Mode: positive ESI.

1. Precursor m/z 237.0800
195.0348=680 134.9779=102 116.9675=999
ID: Reads as calcium adduct ion (CaC8H21O3S+). tR 51.8 min.

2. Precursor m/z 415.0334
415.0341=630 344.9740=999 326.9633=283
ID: Reads as inorganic or metal-containing ion. tR 52.1 min.

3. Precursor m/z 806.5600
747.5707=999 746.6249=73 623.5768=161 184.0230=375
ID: Best ion formula, uncertain: C46H81NO8P+. This scan alone may not settle the call. tR 51.3 min.

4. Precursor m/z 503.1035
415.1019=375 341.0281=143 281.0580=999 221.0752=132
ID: Reads as siloxane background ion. This scan alone may not settle the call. tR 52.1 min.

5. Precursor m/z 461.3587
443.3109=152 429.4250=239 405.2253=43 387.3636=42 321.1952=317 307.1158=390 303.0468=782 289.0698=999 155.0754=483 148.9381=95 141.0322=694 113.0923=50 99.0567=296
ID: Best ion formula, uncertain: C29H49O4+. This scan alone may not settle the call. Much of the strong signal is not assigned to this ion. tR 51.9 min.

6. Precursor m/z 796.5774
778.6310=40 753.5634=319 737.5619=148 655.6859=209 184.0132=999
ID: The ion is C45H83NO8P+. This scan alone may not settle the call. tR 51.8 min.

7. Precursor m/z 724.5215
706.5880=162 364.2520=999 361.2879=313[C27H37+]
ID: Best ion formula, uncertain: C41H75NO7P+. Likely class: Glycerophospholipids. tR 52.3 min.

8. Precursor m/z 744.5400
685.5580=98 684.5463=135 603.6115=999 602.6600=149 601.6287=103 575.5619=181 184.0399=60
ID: Best ion formula, uncertain: C41H77NO8P+. The selected precursor is its M+2 isotope peak. tR 51.5 min.

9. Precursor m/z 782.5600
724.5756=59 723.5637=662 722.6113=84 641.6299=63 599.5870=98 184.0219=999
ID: Best ion formula, uncertain: C44H81NO8P+. This scan alone may not settle the call. tR 52.9 min.

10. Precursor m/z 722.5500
598.6107=366 364.2803=52[C20H39NNaO3+] 362.2662=143 186.0167=139 184.9974=318 184.0386=999[C11H6NO2+]
ID: Best ion formula, uncertain: C40H77NNaO8+. This ion alone may not settle the call. tR 50.8 min.

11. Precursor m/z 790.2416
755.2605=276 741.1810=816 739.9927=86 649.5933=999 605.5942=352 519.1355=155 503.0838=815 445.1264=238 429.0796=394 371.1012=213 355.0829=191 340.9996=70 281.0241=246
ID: Reads as siloxane background ion. This scan alone may not settle the call. tR 50.6 min.

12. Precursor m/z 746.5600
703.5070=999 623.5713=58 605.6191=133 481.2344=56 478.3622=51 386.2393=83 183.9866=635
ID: Best ion formula, uncertain: C41H81NO8P+. This scan alone may not settle the call. Much of the strong signal is not assigned to this ion. tR 52.6 min.

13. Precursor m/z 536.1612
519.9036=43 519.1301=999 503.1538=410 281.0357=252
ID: Reads as siloxane background ion. This scan alone may not settle the call. tR 52.0 min.

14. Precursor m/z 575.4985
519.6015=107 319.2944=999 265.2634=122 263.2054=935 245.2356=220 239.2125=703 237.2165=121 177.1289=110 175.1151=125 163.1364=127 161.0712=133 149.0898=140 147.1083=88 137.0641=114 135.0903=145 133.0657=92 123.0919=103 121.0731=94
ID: The ion is C37H67O4+. This scan alone may not settle the call. Much of the strong signal is not assigned to this ion. tR 50.7 min.

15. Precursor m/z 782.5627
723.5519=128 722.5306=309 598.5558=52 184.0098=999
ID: Best ion formula, uncertain: C44H81NO8P+. This scan alone may not settle the call. tR 50.8 min.

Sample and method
Sample origin: Mus musculus
MS platform: LTQ Orbitrap Velos
Preparation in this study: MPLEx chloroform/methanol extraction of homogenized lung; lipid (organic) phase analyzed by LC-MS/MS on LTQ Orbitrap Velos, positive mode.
Run details: method: lipidomics LC-MS/MS positive mode, LTQ Orbitrap Velos; time: 7 days; material: lung
Study: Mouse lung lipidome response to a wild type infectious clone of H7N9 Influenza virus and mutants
